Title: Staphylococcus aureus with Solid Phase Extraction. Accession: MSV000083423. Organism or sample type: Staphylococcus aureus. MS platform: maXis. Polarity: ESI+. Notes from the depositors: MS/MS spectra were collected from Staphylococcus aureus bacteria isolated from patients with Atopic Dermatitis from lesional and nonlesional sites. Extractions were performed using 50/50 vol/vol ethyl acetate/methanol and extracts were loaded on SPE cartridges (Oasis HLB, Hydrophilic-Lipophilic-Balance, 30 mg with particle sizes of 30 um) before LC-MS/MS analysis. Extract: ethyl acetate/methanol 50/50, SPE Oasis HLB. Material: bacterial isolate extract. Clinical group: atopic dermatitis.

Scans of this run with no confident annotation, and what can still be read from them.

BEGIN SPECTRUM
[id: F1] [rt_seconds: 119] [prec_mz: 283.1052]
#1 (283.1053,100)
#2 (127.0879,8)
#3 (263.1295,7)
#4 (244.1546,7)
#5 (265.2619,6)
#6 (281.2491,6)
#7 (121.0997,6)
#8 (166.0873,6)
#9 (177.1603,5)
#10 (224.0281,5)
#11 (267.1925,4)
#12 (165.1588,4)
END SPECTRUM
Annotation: Tentative composition C14H16N2NaO3+. Another ion of the same compound would help confirm this.

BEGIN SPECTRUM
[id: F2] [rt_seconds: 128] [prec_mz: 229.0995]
#1 (181.0972,100) = C9H13N2O2+ (loss of CH4S)
#2 (229.1017,71) = C10H17N2O2S+ precursor
#3 (116.0724,32)
#4 (129.1024,19) = C6H13N2O+ (loss of C4H4OS)
#5 (182.0886,16)
#6 (101.1058,15) = C5H13N2+ (loss of C5H4O2S)
#7 (129.0524,10)
#8 (211.1492,10)
#9 (186.9709,9)
#10 (85.0839,9)
#11 (181.0675,9)
#12 (187.0269,8)
#13 (183.0999,5)
END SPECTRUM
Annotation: Likely formula C10H16N2O2S ([M+H]+, ion C10H17N2O2S+).
Chance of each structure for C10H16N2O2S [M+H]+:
  cyclo(methionylpropyl), CSCCC1NC(=O)C2CCCN2C1=O (0.15)
  something else (0.85)

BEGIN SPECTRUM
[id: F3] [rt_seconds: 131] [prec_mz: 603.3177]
#1 (603.3132,100) = C29H43N6O8+ precursor
#2 (244.1299,35)
#3 (346.1111,14) = C15H16N5O5+
#4 (169.1362,9)
#5 (360.1902,8)
#6 (544.8583,8)
#7 (316.0551,8) = C14H10N3O6+
#8 (245.1377,7)
#9 (343.1793,7) = C11H27N4O8+
#10 (504.2228,6) = C27H30N5O5+ (loss of C2H13NO3)
#11 (430.1201,6) = C20H20N3O8+ (loss of C9H23N3)
#12 (136.0741,6) = C8H10NO+
#13 (531.2828,6) = C27H39N4O7+ (loss of C2H4N2O)
#14 (378.2069,5)
#15 (505.2460,5) = C28H33N4O5+ (loss of CH10N2O3)
#16 (585.1677,5)
#17 (499.1898,5)
#18 (522.2579,4)
END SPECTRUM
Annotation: Likely formula C29H42N6O8 ([M+H]+, ion C29H43N6O8+). A better scan would help confirm this.
Chance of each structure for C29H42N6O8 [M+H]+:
  CC(C)C(N)C(=O)N1CCCC1C(=O)NC(Cc1ccc(O)cc1)C(=O)N1CCCC1C(=O)NC(CCC(N)=O)C(=O)O (0.47)
  something else (0.53)

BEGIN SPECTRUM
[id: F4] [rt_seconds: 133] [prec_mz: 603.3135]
#1 (603.3150,100) = C29H43N6O8+ precursor
#2 (244.1291,79) = C10H18N3O4+
#3 (197.1291,24) = C10H17N2O2+
#4 (233.1327,15)
#5 (245.1336,14)
#6 (407.1942,13)
#7 (226.1259,10)
#8 (169.0659,9)
#9 (433.1209,8)
#10 (504.2514,8)
#11 (147.0625,8)
#12 (169.1404,7)
#13 (536.2051,7)
#14 (170.1380,6) = C7H16N5+
#15 (358.1665,6) = C20H24NO5+
#16 (447.2084,6) = C23H31N2O7+ (loss of C6H12N4O)
#17 (197.0979,6)
#18 (136.0793,6)
END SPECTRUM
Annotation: Tentatively CC(C)C(N)C(=O)N1CCCC1C(=O)NC(Cc1ccc(O)cc1)C(=O)N1CCCC1C(=O)NC(CCC(N)=O)C(=O)O or a related isomer (C29H42N6O8, [M+H]+). Class: Polypeptides. A better scan would help confirm this.
Chance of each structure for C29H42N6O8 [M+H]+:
  CC(C)C(N)C(=O)N1CCCC1C(=O)NC(Cc1ccc(O)cc1)C(=O)N1CCCC1C(=O)NC(CCC(N)=O)C(=O)O (0.61)
  something else (0.39)

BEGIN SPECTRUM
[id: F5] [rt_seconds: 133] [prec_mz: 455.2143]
#1 (215.1409,100) = C15H19O+
#2 (455.2130,30) = C20H31N4O8+ precursor
#3 (339.1978,18)
#4 (228.1664,17)
#5 (244.1315,16) = C15H18NO2+
#6 (229.1541,15) = C11H21N2O3+
#7 (339.1412,15)
#8 (169.1300,13)
#9 (130.0336,11)
#10 (314.1715,10)
#11 (367.2423,6)
END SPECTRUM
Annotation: Composition C20H31N4O8+; not identified further. A better scan would help confirm this.
Chance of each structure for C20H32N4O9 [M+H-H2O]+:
  CC(C)C(NC(=O)C1CCCN1C(=O)C(CCC(=O)O)NC(=O)C(N)CCC(=O)O)C(=O)O (in silico) (0.17)
  something else (0.83)

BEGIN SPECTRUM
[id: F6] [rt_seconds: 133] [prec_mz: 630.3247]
#1 (244.1271,100)
#2 (222.1214,30)
#3 (338.8857,24)
#4 (245.1247,23)
#5 (493.1538,21)
#6 (627.2053,19)
#7 (627.3876,19)
#8 (412.2600,18)
#9 (417.2130,18)
#10 (167.1112,17)
#11 (443.0617,17)
#12 (266.1249,16)
#13 (266.0501,15) = C9H8N5O5+
#14 (481.1658,15)
#15 (627.3450,14)
#16 (261.1479,14) = C16H21O3+
#17 (611.2403,13)
#18 (627.2929,13)
END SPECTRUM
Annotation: Likely formula C30H43N7O8 ([M+H]+, ion C30H44N7O8+). Class: Polypeptides. A better scan would help confirm this.
Chance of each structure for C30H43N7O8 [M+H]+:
  NCCCCC(NC(=O)C1CCC(=O)N1)C(=O)NC(Cc1ccccc1)C(=O)N1CCCC1C(=O)NC(CCC(N)=O)C(=O)O (in silico) (0.21)
  something else (0.79)

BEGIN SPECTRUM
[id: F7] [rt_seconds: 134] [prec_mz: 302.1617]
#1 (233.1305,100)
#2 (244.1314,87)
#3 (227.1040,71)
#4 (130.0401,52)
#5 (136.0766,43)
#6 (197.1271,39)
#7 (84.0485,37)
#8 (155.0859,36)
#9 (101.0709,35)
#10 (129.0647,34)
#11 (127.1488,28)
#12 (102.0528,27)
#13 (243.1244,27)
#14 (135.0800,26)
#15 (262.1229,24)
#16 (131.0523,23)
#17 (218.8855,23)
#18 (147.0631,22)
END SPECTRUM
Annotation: Tentative composition C14H24NO6+. A better scan would help confirm this.

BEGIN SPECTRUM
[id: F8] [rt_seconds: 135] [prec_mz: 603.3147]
#1 (603.3143,100) = C29H43N6O8+ precursor
#2 (244.1299,55)
#3 (197.1298,7)
#4 (407.1971,6) = C24H27N2O4+ (loss of C5H16N4O4)
#5 (245.1337,6)
#6 (136.0718,4) = C3H10N3O3+
#7 (261.1264,2) = C19H17O+
#8 (147.0758,2) = C5H11N2O3+
#9 (170.1386,2)
#10 (408.1846,2)
#11 (408.2051,2)
#12 (360.1868,2)
#13 (314.1885,1)
#14 (198.1311,1)
#15 (226.1261,1)
END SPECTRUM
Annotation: Likely CC(C)C(N)C(=O)N1CCCC1C(=O)NC(Cc1ccc(O)cc1)C(=O)N1CCCC1C(=O)NC(CCC(N)=O)C(=O)O or a close isomer (C29H42N6O8, [M+H]+). Class: Polypeptides.
Chance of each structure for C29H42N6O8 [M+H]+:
  CC(C)C(N)C(=O)N1CCCC1C(=O)NC(Cc1ccc(O)cc1)C(=O)N1CCCC1C(=O)NC(CCC(N)=O)C(=O)O (0.76)
  something else (0.24)

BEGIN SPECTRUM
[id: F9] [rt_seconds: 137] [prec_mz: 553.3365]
#1 (553.3338,100) = C26H45N6O7+ precursor
#2 (244.1282,36) = C10H18N3O4+
#3 (212.1526,22)
#4 (183.1503,18) = C10H19N2O+
#5 (211.1461,12) = C16H19+
#6 (510.2224,11)
#7 (214.1612,9)
#8 (293.1958,9)
#9 (381.1921,8)
#10 (341.1784,8)
#11 (353.1894,8)
#12 (300.9232,7)
#13 (551.3021,7)
#14 (184.1612,7)
#15 (333.1463,6) = C17H21N2O5+
#16 (227.1073,6)
#17 (233.0940,5) = C17H13O+
#18 (245.1327,5)
END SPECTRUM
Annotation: Tentative composition C26H45N6O7+. A better scan would help confirm this.
Chance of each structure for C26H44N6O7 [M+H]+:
  CC(C)CC(N)C(=O)N1CCCC1C(=O)NC(C(=O)N1CCCC1C(=O)NC(CCC(N)=O)C(=O)O)C(C)C (0.24)
  something else (0.76)

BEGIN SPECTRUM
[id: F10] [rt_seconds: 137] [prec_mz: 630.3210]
#1 (244.1279,100)
#2 (630.3209,58) = C30H44N7O8+ precursor
#3 (627.3752,24)
#4 (628.3711,21)
#5 (222.1142,20)
#6 (387.2062,19) = C25H27N2O2+
#7 (310.2159,18)
#8 (245.1353,17)
#9 (370.2031,16)
#10 (392.2256,16)
#11 (388.0414,15)
#12 (311.2044,15)
#13 (312.1960,14)
#14 (466.2536,14)
#15 (403.2274,14)
#16 (628.2543,12)
#17 (240.1428,12)
#18 (147.0783,12)
END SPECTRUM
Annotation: Likely formula C30H43N7O8 ([M+H]+, ion C30H44N7O8+). Class: Polypeptides. A better scan would help confirm this.
Chance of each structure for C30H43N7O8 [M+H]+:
  NCCCCC(NC(=O)C1CCC(=O)N1)C(=O)NC(Cc1ccccc1)C(=O)N1CCCC1C(=O)NC(CCC(N)=O)C(=O)O (in silico) (0.21)
  something else (0.79)

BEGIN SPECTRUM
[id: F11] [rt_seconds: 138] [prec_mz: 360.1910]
#1 (360.1911,100) = C19H26N3O4+ precursor
#2 (245.1291,51) = C14H17N2O2+ (loss of C5H9NO2)
#3 (263.1396,37) = C14H19N2O3+ (loss of C5H7NO)
#4 (217.1398,17)
#5 (218.1426,12)
#6 (217.1228,11) = C14H17O2+ (loss of C5H9N3O2)
#7 (87.0963,11)
#8 (116.0727,9)
#9 (130.1172,9)
#10 (116.0935,9)
#11 (245.0932,8)
#12 (87.0532,7) = C3H7N2O+
#13 (127.0626,7)
#14 (198.1233,6) = C9H16N3O2+ (loss of C10H10O2)
#15 (301.1571,6)
#16 (186.1624,6)
#17 (225.1074,6)
#18 (246.1325,6)
END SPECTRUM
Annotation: Tentatively Pro-Phe-Pro, O=C(NC(Cc1ccccc1)C(=O)N1CCCC1C(=O)O)C1CCCN1 or a related isomer (C19H25N3O4, [M+H]+). Class: Polypeptides. A better scan would help confirm this.
Chance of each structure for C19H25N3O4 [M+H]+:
  Pro-Phe-Pro, O=C(NC(Cc1ccccc1)C(=O)N1CCCC1C(=O)O)C1CCCN1 (0.65)
  Phe-Pro-Pro, NC(Cc1ccccc1)C(=O)N1CCCC1C(=O)N1CCCC1C(=O)O (0.07)
  something else (0.28)

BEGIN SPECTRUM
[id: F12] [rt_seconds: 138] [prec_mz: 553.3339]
#1 (244.1284,100) = C10H18N3O4+
#2 (553.3345,62) = C26H45N6O7+ precursor
#3 (310.2146,14)
#4 (197.1248,13) = C5H17N4O4+
#5 (245.1212,13)
#6 (211.1409,11)
#7 (212.1031,11) = C9H14N3O3+
#8 (528.0007,11)
#9 (314.1689,11)
#10 (283.1427,10) = C17H19N2O2+
#11 (246.1106,9) = C14H16NO3+
#12 (115.9563,9)
#13 (535.2767,9)
#14 (445.2055,8)
#15 (292.2097,8)
#16 (245.0963,7)
#17 (288.2104,7)
#18 (396.1525,6) = C16H22N5O7+ (loss of C10H23N)
END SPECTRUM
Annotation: Tentative composition C26H45N6O7+. A better scan would help confirm this.
Chance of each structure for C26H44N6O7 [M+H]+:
  CC(C)CC(N)C(=O)N1CCCC1C(=O)NC(C(=O)N1CCCC1C(=O)NC(CCC(N)=O)C(=O)O)C(C)C (0.24)
  something else (0.76)

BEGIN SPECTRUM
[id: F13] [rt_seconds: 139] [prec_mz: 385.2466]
#1 (266.1263,100)
#2 (217.1162,55) = C9H17N2O4+ (loss of C9H16N2O)
#3 (215.1359,33) = C10H19N2O3+ (loss of C8H14N2O2)
#4 (250.1032,28)
#5 (226.1218,28) = C15H16NO+ (loss of C3H17N3O4)
#6 (385.2511,26)
#7 (155.0818,22) = C7H11N2O2+
#8 (272.1573,21) = C12H22N3O4+ (loss of C6H11NO)
#9 (243.1496,20) = C15H19N2O+ (loss of C3H14N2O4)
#10 (326.0370,20)
#11 (101.0678,20)
#12 (110.0713,20) = C5H8N3+
#13 (323.1812,20)
#14 (199.0992,19)
#15 (236.1198,19)
#16 (315.1433,19)
#17 (322.1875,19)
#18 (287.1877,19) = C16H23N4O+ (loss of C2H10O4)
END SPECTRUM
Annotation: Likely formula C18H32N4O5 ([M+H]+, ion C18H33N4O5+). Class: Polypeptides. A better scan would help confirm this.
Chance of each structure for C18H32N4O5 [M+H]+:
  CCC(C)C(N)C(=O)NCC(=O)N1CCCC1C(=O)NC(C(=O)O)C(C)C (in silico) (0.06)
  CC(C)CC(N)C(=O)NCC(=O)N1CCCC1C(=O)NC(C(=O)O)C(C)C (in silico) (0.06)
  something else (0.88)

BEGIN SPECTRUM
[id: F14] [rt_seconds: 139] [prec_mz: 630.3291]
#1 (244.1241,100) = C5H18N5O6+
#2 (630.3266,94) = C30H44N7O8+ precursor
#3 (627.3672,26)
#4 (245.1314,25) = C19H17+
#5 (197.1257,21)
#6 (412.2562,21)
#7 (415.2121,18) = C24H31O6+
#8 (388.1987,18)
#9 (628.3920,16)
#10 (209.1382,16)
#11 (456.2776,15)
#12 (386.9826,13)
#13 (423.0060,12)
#14 (369.1875,11)
#15 (425.1305,11) = C22H21N2O7+
#16 (391.1951,11)
#17 (548.5596,11)
#18 (466.2078,11)
END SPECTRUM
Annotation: Likely formula C30H43N7O8 ([M+H]+, ion C30H44N7O8+). Class: Polypeptides. A better scan would help confirm this.
Chance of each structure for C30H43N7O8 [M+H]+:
  NCCCCC(NC(=O)C1CCC(=O)N1)C(=O)NC(Cc1ccccc1)C(=O)N1CCCC1C(=O)NC(CCC(N)=O)C(=O)O (in silico) (0.19)
  something else (0.81)

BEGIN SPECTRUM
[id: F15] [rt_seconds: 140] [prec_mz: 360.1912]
#1 (360.1931,100) = C19H26N3O4+ precursor
#2 (263.1379,61) = C14H19N2O3+ (loss of C5H7NO)
#3 (245.1232,55)
#4 (217.1354,36)
#5 (116.0712,23) = C5H10NO2+
#6 (195.1155,20) = C15H15+ (loss of C4H11N3O4)
#7 (120.0802,18) = C8H10N+
#8 (246.1292,14)
#9 (98.0631,12)
#10 (313.0275,9)
#11 (261.1555,7)
#12 (186.1213,6) = C8H16N3O2+ (loss of C11H10O2)
#13 (227.1077,6) = C15H15O2+ (loss of C4H11N3O2)
#14 (264.1462,6)
#15 (264.0581,6)
#16 (126.0595,5)
#17 (264.0893,5)
#18 (358.0973,5)
END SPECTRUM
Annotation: Tentatively Pro-Pro-Phe, O=C(O)C(Cc1ccccc1)NC(=O)C1CCCN1C(=O)C1CCCN1 or a related isomer (C19H25N3O4, [M+H]+). Class: Polypeptides.
Chance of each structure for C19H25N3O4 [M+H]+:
  Pro-Pro-Phe, O=C(O)C(Cc1ccccc1)NC(=O)C1CCCN1C(=O)C1CCCN1 (0.53)
  Pro-Phe-Pro, O=C(NC(Cc1ccccc1)C(=O)N1CCCC1C(=O)O)C1CCCN1 (0.09)
  something else (0.38)

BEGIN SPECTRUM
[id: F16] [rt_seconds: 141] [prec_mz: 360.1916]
#1 (360.1910,100) = C19H26N3O4+ precursor
#2 (245.1280,54) = C14H17N2O2+ (loss of C5H9NO2)
#3 (263.1418,19)
#4 (217.1338,16) = C13H17N2O+ (loss of C6H9NO3)
#5 (246.1299,11)
#6 (116.0714,10) = C5H10NO2+
#7 (218.1385,5)
#8 (120.0832,4)
#9 (243.1398,3) = C16H19O2+ (loss of C3H7N3O2)
#10 (264.1415,3)
#11 (195.1076,3)
#12 (167.0785,3)
#13 (244.1570,3)
#14 (121.0835,3)
#15 (231.1613,2)
#16 (256.1296,2)
#17 (244.1782,2)
#18 (169.0750,2)
END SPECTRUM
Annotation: Tentatively Pro-Phe-Pro, O=C(NC(Cc1ccccc1)C(=O)N1CCCC1C(=O)O)C1CCCN1 or a related isomer (C19H25N3O4, [M+H]+). Class: Polypeptides.
Chance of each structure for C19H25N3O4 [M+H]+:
  Pro-Phe-Pro, O=C(NC(Cc1ccccc1)C(=O)N1CCCC1C(=O)O)C1CCCN1 (0.69)
  Phe-Pro-Pro, NC(Cc1ccccc1)C(=O)N1CCCC1C(=O)N1CCCC1C(=O)O (0.08)
  something else (0.23)

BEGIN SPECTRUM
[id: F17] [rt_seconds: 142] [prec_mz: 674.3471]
#1 (244.1261,100)
#2 (674.3541,42) = C32H48N7O9+ precursor
#3 (504.2466,19)
#4 (268.1661,14)
#5 (482.2185,11)
#6 (171.1076,9)
#7 (227.1108,9)
#8 (505.2524,9)
#9 (227.0817,8) = C13H11N2O2+
#10 (261.1205,8)
#11 (445.2465,7)
#12 (528.7235,7)
#13 (505.1885,6) = C23H29N4O9+ (loss of C9H19N3)
#14 (489.2063,6)
#15 (325.1669,5)
#16 (372.1493,5)
#17 (616.2035,5)
#18 (346.1779,5)
END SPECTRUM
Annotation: Likely formula C32H47N7O9 ([M+H]+, ion C32H48N7O9+). A better scan would help confirm this.
Chance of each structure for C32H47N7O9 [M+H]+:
  CC(N)C(=O)NC(C(=O)N1CCCC1C(=O)NC(Cc1ccc(O)cc1)C(=O)N1CCCC1C(=O)NC(CCC(N)=O)C(=O)O)C(C)C (0.29)
  something else (0.71)

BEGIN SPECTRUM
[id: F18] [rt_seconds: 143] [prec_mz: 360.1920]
#1 (360.1906,100) = C19H26N3O4+ precursor
#2 (245.1272,82) = C14H17N2O2+ (loss of C5H9NO2)
#3 (217.1344,33) = C13H17N2O+ (loss of C6H9NO3)
#4 (263.1371,29) = C14H19N2O3+ (loss of C5H7NO)
#5 (246.1321,15)
#6 (116.0695,11) = C5H10NO2+
#7 (218.1377,9)
#8 (264.1431,6)
#9 (120.0822,4) = C8H10N+
#10 (229.1555,2)
#11 (246.0907,2)
END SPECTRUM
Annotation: Likely Pro-Phe-Pro, O=C(NC(Cc1ccccc1)C(=O)N1CCCC1C(=O)O)C1CCCN1 or a close isomer (C19H25N3O4, [M+H]+). Class: Polypeptides.
Chance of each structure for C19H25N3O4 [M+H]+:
  Pro-Phe-Pro, O=C(NC(Cc1ccccc1)C(=O)N1CCCC1C(=O)O)C1CCCN1 (0.71)
  Phe-Pro-Pro, NC(Cc1ccccc1)C(=O)N1CCCC1C(=O)N1CCCC1C(=O)O (0.08)
  something else (0.21)

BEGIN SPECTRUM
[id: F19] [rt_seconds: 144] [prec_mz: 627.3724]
#1 (244.1282,100) = C10H18N3O4+
#2 (627.3759,69) = C29H51N6O9+ precursor
#3 (415.2085,14)
#4 (186.1237,14) = C8H16N3O2+
#5 (312.1804,13)
#6 (217.1304,12)
#7 (147.0744,10)
#8 (211.1437,10) = C11H19N2O2+
#9 (245.1357,9)
#10 (411.2481,9)
#11 (391.1965,9)
#12 (309.1960,8) = C20H25N2O+
#13 (130.0508,8) = C5H8NO3+
#14 (318.1634,8)
#15 (613.2977,8)
#16 (284.1164,8)
#17 (181.0925,7) = C4H13N4O4+
#18 (222.1260,7) = C16H16N+
END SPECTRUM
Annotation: Likely formula C29H50N6O9 ([M+H]+, ion C29H51N6O9+). A better scan would help confirm this.
Chance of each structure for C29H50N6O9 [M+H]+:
  CCC(C)C(NC(=O)C1CCCN1C(=O)C(N)C(C)C)C(=O)NC(C(=O)N1CCCC1C(=O)NC(C(=O)O)C(C)O)C(C)O (0.14)
  something else (0.86)

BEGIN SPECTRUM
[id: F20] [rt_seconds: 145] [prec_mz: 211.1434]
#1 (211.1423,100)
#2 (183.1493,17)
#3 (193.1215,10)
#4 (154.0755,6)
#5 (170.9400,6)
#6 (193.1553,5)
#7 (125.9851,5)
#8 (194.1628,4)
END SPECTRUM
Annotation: Likely formula C11H18N2O2 ([M+H]+, ion C11H19N2O2+).

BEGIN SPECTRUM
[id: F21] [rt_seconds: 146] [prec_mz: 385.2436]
#1 (215.1393,100) = C10H19N2O3+ (loss of C8H14N2O2)
#2 (385.2410,96) = C18H33N4O5+ precursor
#3 (268.1671,27)
#4 (272.1516,21)
#5 (383.2257,21)
#6 (266.1270,21)
#7 (363.1781,17)
#8 (248.1171,12)
#9 (267.1242,12) = C14H19O5+ (loss of C4H14N4)
#10 (213.1191,10) = C5H17N4O5+ (loss of C13H16)
#11 (217.1172,10) = C9H17N2O4+ (loss of C9H16N2O)
#12 (296.1526,9)
#13 (199.1053,9) = C9H15N2O3+ (loss of C9H18N2O2)
#14 (101.0713,8) = C4H9N2O+
#15 (95.0546,8)
#16 (316.1669,8)
#17 (159.0666,8) = C8H7N4+
#18 (155.0800,7) = C7H11N2O2+
END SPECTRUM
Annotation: Likely formula C18H32N4O5 ([M+H]+, ion C18H33N4O5+). Class: Polypeptides. A better scan would help confirm this.
Chance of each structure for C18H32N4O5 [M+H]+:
  CCC(C)C(N)C(=O)NCC(=O)N1CCCC1C(=O)NC(C(=O)O)C(C)C (in silico) (0.06)
  CC(C)CC(N)C(=O)NCC(=O)N1CCCC1C(=O)NC(C(=O)O)C(C)C (in silico) (0.06)
  something else (0.88)

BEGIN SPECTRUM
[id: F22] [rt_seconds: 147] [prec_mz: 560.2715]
#1 (560.2697,100) = C27H38N5O8+ precursor
#2 (245.1156,61) = C15H17O3+
#3 (393.2022,24)
#4 (246.1145,20)
#5 (169.0945,19)
#6 (413.2032,18)
#7 (220.1438,16) = C12H18N3O+
#8 (441.1953,16)
#9 (392.1955,15)
#10 (538.2896,15)
#11 (120.0836,13)
#12 (404.1562,13) = C18H22N5O6+ (loss of C9H16O2)
#13 (535.3250,13)
#14 (373.1743,13)
#15 (266.1279,12) = C16H16N3O+
#16 (270.1561,12)
#17 (553.3344,11)
#18 (316.1674,11)
END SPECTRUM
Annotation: Tentatively CC(N)C(=O)N1CCCC1C(=O)NC(Cc1ccccc1)C(=O)N1CCCC1C(=O)NC(CCC(=O)O)C(=O)O or a related isomer (C27H37N5O8, [M+H]+). A better scan would help confirm this.
Chance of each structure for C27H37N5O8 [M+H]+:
  CC(N)C(=O)N1CCCC1C(=O)NC(Cc1ccccc1)C(=O)N1CCCC1C(=O)NC(CCC(=O)O)C(=O)O (0.64)
  something else (0.36)

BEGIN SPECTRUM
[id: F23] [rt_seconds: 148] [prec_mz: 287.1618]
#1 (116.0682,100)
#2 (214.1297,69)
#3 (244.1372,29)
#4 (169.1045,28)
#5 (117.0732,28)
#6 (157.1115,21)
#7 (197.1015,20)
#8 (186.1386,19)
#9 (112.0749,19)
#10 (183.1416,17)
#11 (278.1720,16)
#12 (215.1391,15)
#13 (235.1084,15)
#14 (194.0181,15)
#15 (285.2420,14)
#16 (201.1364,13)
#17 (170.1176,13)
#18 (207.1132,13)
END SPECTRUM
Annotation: Tentative composition C13H23N2O5+. A better scan would help confirm this.

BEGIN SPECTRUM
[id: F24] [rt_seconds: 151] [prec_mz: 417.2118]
#1 (302.1507,100) = C16H20N3O3+ (loss of C5H9NO2)
#2 (417.2153,59) = C21H29N4O5+ precursor
#3 (255.0628,35) = C15H11O4+ (loss of C6H18N4O)
#4 (116.0723,35)
#5 (127.0896,27)
#6 (120.0807,26) = C8H10N+
#7 (274.1522,25) = C15H20N3O2+ (loss of C6H9NO3)
#8 (306.1107,25)
#9 (302.1237,21)
#10 (155.0839,21) = C12H11+
#11 (233.1264,18) = C13H17N2O2+ (loss of C8H12N2O3)
#12 (306.0842,18)
#13 (156.0804,18) = C11H10N+
#14 (243.1326,17) = C11H19N2O4+ (loss of C10H10N2O)
#15 (217.1269,16) = C8H17N4O3+
#16 (116.0526,16)
#17 (257.1441,16)
#18 (257.0775,14) = C15H13O4+ (loss of C6H16N4O)
END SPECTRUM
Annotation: Likely formula C21H28N4O5 ([M+H]+, ion C21H29N4O5+). Class: Polypeptides. A better scan would help confirm this.
Chance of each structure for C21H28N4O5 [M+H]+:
  NCC(=O)N1CCCC1C(=O)NC(Cc1ccccc1)C(=O)N1CCCC1C(=O)O (in silico) (0.14)
  something else (0.86)

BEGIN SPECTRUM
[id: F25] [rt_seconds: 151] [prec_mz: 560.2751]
#1 (560.2715,100) = C27H38N5O8+ precursor
#2 (245.1144,36)
#3 (120.0804,26) = C8H10N+
#4 (169.0959,22) = C8H13N2O2+
#5 (510.7023,17)
#6 (392.1685,16) = C20H26NO7+ (loss of C7H12N4O)
#7 (316.1688,14)
#8 (299.1576,13)
#9 (489.2232,13) = C25H33N2O8+ (loss of C2H5N3)
#10 (166.0949,12)
#11 (403.9897,12)
#12 (317.1651,11)
#13 (302.1374,11)
#14 (413.2261,11)
#15 (263.1079,10) = C18H15O2+
#16 (521.2017,10)
#17 (367.1345,10)
#18 (246.1178,10)
END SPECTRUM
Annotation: Tentative composition C27H38N5O8+. A better scan would help confirm this.
Chance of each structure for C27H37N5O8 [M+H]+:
  CC(N)C(=O)N1CCCC1C(=O)NC(Cc1ccccc1)C(=O)N1CCCC1C(=O)NC(CCC(=O)O)C(=O)O (0.48)
  something else (0.52)
